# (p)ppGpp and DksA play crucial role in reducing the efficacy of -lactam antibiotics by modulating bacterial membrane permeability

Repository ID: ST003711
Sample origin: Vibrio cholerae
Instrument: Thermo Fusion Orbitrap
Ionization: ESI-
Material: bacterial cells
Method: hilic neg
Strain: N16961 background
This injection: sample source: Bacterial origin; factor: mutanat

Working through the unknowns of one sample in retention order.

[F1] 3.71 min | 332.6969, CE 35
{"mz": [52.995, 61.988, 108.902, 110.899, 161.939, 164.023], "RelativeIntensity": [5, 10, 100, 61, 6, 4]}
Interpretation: Likely inorganic or metal-containing ion. This scan alone may not settle the call. Confidence 0.78.

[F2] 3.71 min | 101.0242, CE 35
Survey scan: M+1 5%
{"mz": [50.914, 57.034, 59.014, 80.934, 101.024], "RelativeIntensity": [9, 18, 100, 8, 12], "ion": ["", "C3H5O- (CO2 lost)", "C2H3O2- (C2H2O lost)", "", "precursor"]}
Interpretation: Best ion formula, uncertain: C4H5O3-. Confidence 0.81.

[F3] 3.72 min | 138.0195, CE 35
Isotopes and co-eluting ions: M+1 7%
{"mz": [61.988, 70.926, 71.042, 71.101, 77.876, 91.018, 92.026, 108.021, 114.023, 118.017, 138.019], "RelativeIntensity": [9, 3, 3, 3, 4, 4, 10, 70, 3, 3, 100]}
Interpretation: Ion formula C6H4NO3-; adduct and structure open.
